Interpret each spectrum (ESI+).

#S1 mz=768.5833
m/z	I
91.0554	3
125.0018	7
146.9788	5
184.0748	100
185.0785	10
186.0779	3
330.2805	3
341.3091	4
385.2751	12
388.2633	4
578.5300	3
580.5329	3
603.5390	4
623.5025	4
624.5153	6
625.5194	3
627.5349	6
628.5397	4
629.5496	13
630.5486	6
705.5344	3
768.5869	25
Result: Best ion formula, uncertain: C44H81NO7P+. The selected precursor is its M+2 isotope peak. Elutes at 623 s.

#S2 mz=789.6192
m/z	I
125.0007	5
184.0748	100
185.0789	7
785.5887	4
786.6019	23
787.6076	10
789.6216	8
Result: Tentatively the lipid PC 36:1 (C44H86NO8P, [M+H]+). The selected precursor is its M+1 isotope peak. Elutes at 548 s.

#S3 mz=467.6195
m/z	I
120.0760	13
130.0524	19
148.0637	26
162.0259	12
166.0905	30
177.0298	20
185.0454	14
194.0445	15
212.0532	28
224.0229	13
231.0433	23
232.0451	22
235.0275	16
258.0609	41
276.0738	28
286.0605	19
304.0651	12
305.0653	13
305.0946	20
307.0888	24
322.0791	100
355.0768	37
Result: Formula: undetermined. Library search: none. Elutes at 40 s.

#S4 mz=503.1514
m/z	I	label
84.0446	5	C4H6NO+
99.0328	4
136.0762	22	C8H10NO+
147.0468	9
165.0567	50	C9H9O3+
166.0555	7
168.0037	4
174.0368	5
182.0829	100	C9H12NO3+
194.0469	12	C9H8NO4+
212.0557	9	C9H10NO5+
222.0395	6	C10H8NO5+
223.1094	4	C11H15N2O3+
240.0581	10
258.0667	13
276.0767	8
286.0595	14	C11H12NO8+
292.0443	5
304.0661	8
305.0709	4
322.0789	49	C11H16NO10+ (C9H11NO3 lost)
343.0164	4
Result: Best ion formula, uncertain: C20H27N2O13+. Elutes at 34 s.
Possible structures for C20H26N2O13 [M+H]+ (probability): O=C(O)CCC(NC(=O)C(O)C(O)C(O)C(O)C(=O)O)C(=O)NC(Cc1ccc(O)cc1)C(=O)O (in silico): 0.13 | something else: 0.87

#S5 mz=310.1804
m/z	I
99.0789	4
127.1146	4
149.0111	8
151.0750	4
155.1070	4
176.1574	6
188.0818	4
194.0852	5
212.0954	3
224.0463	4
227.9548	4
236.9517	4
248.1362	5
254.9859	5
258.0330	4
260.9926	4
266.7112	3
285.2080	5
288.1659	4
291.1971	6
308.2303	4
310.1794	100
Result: Best ion formula, uncertain: C18H25NNaO2+. This ion alone may not settle the call. Elutes at 209 s.

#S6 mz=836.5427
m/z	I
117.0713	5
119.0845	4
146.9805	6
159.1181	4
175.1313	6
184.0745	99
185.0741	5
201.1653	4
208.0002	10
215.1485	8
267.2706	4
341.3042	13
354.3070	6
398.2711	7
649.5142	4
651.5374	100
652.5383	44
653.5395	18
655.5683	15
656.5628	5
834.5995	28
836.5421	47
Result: Ion formula C46H79NO10P+; adduct and structure open. Elutes at 618 s.

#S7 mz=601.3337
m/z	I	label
75.0462	2
83.0857	3
86.0969	2
97.1026	3
98.9862	5	H4O4P+
106.0518	2
155.0117	8	C3H8O5P+
173.0261	2
179.1906	2
241.2167	2
261.0405	9
267.2694	3
335.0746	5	C9H20O11P+
341.3060	100	C21H41O3+
342.3098	21
343.3108	6
421.2807	2
454.9400	2
560.7800	2
565.3094	4
583.3229	13	C27H52O11P+ (H2O lost)
584.3502	2
Result: Likely the lipid LPI 18:0 (C27H53O12P, [M+H]+). Elutes at 288 s.

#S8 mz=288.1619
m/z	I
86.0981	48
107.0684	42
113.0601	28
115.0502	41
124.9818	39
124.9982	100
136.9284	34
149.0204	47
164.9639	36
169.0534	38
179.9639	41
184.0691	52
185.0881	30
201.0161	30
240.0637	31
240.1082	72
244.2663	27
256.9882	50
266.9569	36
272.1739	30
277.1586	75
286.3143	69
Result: Low-mass fragments fit 86.0981 C5H12N+. Formula: undetermined. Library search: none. Elutes at 237 s.

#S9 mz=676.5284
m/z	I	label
81.0689	14	C6H9+
83.0896	16
121.1021	12	C9H13+
123.1139	9
184.0733	33	C5H15NO4P+
190.8835	10
233.1794	14
240.2544	13
265.2625	10
267.7680	14
279.2704	13	C19H35O+
285.2401	24
313.2746	100	C19H37O3+
334.1197	13
364.2613	19	C18H39NO4P+
365.2693	14	C22H37O4+
392.2849	11
535.4975	38
607.3912	11
657.5051	10
674.4831	15
676.5321	61	C37H75NO7P+ (precursor)
Result: Likely the lipid PE O-32:1 (C37H74NO7P, [M+H]+). Elutes at 584 s.

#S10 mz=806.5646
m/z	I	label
125.0003	5	C2H6O4P+
146.9828	8
184.0285	2
184.0756	100
185.0790	5
625.5261	4
749.5061	2
804.5421	4
806.5675	32	C46H81NO8P+ (precursor)
Result: Likely the lipid PC 38:6 (C46H80NO8P, [M+H]+). This scan alone may not settle the call. Elutes at 797 s.

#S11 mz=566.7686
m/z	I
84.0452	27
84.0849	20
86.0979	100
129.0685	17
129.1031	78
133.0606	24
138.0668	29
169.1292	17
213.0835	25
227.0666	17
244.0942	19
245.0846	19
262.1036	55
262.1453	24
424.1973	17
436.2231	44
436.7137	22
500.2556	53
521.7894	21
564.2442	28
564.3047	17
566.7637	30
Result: Low-mass fragments fit 86.0979 C5H12N+, 84.0452 C4H6NO+. Formula: undetermined. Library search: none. Elutes at 112 s.

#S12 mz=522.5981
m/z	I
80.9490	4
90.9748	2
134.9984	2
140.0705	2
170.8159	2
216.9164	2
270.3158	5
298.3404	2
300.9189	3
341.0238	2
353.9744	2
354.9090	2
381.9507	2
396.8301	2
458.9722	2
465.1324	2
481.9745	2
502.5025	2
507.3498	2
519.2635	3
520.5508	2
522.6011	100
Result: Best ion formula, uncertain: C36H76N+. Elutes at 844 s.

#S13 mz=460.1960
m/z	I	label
128.0844	9
129.1037	9	C6H13N2O+
146.0608	13	C9H8NO+
155.0841	11
160.0652	11
169.0994	8	C8H13N2O2+
177.0849	8
180.0877	43
188.0720	31	C11H10NO2+
189.0807	9
194.1062	10
205.0932	17
216.1010	8
313.1413	100
314.1433	19
341.1854	8
450.7197	8
457.9648	8
458.1830	11
458.2593	13
458.3117	8
460.2002	36	C20H26N7O6+ (precursor)
Result: Tentatively 5-methyltetrahydrofolic acid, CN1c2c(nc(N)[nH]c2=O)NCC1CNc1ccc(C(=O)NC(CCC(=O)O)C(=O)O)cc1 (C20H25N7O6, [M+H]+). Elutes at 89 s.
Possible structures for C20H25N7O6 [M+H]+ (probability): 5-methyltetrahydrofolic acid, CN1c2c(nc(N)[nH]c2=O)NCC1CNc1ccc(C(=O)NC(CCC(=O)O)C(=O)O)cc1: 0.56 | Nc1nc2c(c(=O)[nH]1)NC(CCNc1ccc(C(=O)NC(CCC(=O)O)C(=O)O)cc1)CN2: 0.09 | something else: 0.35

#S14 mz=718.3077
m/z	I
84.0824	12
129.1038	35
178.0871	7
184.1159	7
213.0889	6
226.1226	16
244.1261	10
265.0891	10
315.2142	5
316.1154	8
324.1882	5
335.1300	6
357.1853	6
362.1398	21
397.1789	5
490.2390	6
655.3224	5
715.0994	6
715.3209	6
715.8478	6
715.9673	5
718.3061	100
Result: Low-mass fragments fit 84.0824 C5H10N+. Formula: undetermined. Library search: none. Elutes at 96 s.

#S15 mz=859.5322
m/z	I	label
86.0980	6
184.0734	20
207.9985	43
239.2507	4
268.2772	5
284.0000	7
305.9809	7
313.2749	22	C19H37O3+
314.2789	10
367.2935	5
577.5239	4	C37H69O4+
599.4495	13	C34H64O6P+
599.5053	100	C39H67O4+
600.5106	40
601.5088	10	C35H69O7+
651.5389	18
673.5137	7	C41H69O7+ (C4H11O6P lost)
675.5086	6
677.5453	11	C41H73O7+ (C4H7O6P lost)
856.5244	7
856.5813	8
859.5284	19	C45H80O13P+ (precursor)
Result: Ion C45H80O13P+, likely [M+H]+ of C45H79O13P; structure open. Class: Glycerophospholipids. Elutes at 559 s.

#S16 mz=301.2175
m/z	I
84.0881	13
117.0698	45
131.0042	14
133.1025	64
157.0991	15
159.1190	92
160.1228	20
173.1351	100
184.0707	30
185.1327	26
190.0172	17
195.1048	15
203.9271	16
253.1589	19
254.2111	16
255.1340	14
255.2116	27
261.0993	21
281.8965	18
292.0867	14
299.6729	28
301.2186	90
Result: Losses from the precursor: CH2O2 to 255.2116. Tentative formulas, best first: C20H29O2+ (score 0.79, explains 47%). Under C20H29O2+: assigned ions: 255.2116 C19H27+, 253.1589 C18H21O+, 185.1327 C14H17+, 173.1351 C13H17+, 159.1190 C12H15+, 133.1025 C10H13+, 117.0698 C9H9+. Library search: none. Elutes at 303 s.

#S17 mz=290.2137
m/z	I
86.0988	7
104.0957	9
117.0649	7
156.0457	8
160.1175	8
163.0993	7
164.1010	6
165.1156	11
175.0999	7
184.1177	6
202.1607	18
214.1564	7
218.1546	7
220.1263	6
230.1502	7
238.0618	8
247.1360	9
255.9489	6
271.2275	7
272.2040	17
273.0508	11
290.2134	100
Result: Best ion formula, uncertain: C18H28NO2+. Elutes at 267 s.

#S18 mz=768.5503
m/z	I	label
81.0697	12	C6H9+
129.1230	7
146.9792	8
164.0115	26	C4H7NO4P+
195.0080	9
573.5043	6
605.5558	9	C39H73O4+ (C4H6NO4P lost)
627.3030	8
627.5326	58
628.5422	37	C37H75NO4P+ (C6H4O4 lost)
629.5450	7
651.5231	7
673.5125	6
709.5140	7
725.5114	6	C41H74O8P+ (C2H5N lost)
726.4882	8
729.4794	8
756.5537	9
765.5206	20
765.6068	7
766.5469	6
768.5551	100	C43H79NO8P+ (precursor)
Result: Tentatively the lipid PE 38:4 (C43H78NO8P, [M+H]+). Elutes at 808 s.

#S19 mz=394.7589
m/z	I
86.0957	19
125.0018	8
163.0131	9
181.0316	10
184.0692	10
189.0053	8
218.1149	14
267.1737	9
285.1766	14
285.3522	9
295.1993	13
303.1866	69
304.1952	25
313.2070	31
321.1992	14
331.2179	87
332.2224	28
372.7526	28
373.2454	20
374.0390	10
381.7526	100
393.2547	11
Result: Low-mass fragments fit 86.0957 C5H12N+. Formula: undetermined. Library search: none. Elutes at 403 s.

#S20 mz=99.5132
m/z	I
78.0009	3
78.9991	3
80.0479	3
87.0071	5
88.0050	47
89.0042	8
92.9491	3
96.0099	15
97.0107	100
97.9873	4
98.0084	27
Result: Formula: undetermined. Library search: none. Elutes at 882 s.

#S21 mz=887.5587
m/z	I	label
131.0897	5
175.1516	6
184.0780	4
203.1811	6	C15H23+
264.2707	6
287.2406	4	C20H31O+
341.3033	16
342.3087	6
349.1469	5	C22H21O4+
476.3049	6
478.3222	4
538.1176	5
627.3202	5	C28H52O13P+
627.5393	100	C41H71O4+
628.4662	4
628.5380	36
629.5452	10
701.4936	5
701.5479	11	C40H78O7P+ (C7H6O6 lost)
702.5485	12
703.5653	4	C40H80O7P+ (C7H4O6 lost)
883.5180	6
Result: Tentatively the lipid PI 38:4 (C47H83O13P, [M+H]+). This scan alone may not settle the call. Elutes at 467 s.

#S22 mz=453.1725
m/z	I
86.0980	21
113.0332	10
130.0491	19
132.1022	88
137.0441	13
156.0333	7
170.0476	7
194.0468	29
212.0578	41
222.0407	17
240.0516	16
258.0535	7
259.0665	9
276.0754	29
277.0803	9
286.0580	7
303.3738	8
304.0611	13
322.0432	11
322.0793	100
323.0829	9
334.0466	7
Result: Low-mass fragments fit 86.0980 C5H12N+. Formula: undetermined. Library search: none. Elutes at 35 s.

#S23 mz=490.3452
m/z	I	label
83.0840	6
117.0901	7
141.1633	5	C10H21+
173.0351	6	C9H5N2O2+
195.0237	6
208.9798	5
213.1676	6
249.0710	41
258.7904	5
273.1292	6	C20H17O+
305.1302	32	C19H17N2O2+ (C12H27N lost)
315.9722	7
332.9398	5
354.7345	6
361.1938	55	C23H25N2O2+ (C8H19N lost)
362.2057	12
417.2554	32	C27H33N2O2+ (C4H11N lost)
418.2659	10
446.7239	7
473.3212	100	C31H41N2O2+ (NH3 lost)
474.2094	8
474.3248	26
Result: Best ion formula, uncertain: C31H44N3O2+. Elutes at 553 s.

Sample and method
Organism or sample type: Mus musculus
Instrument: maXis
Material: fetal brain
Treatment: poly I:C, no Streptococcus
Study: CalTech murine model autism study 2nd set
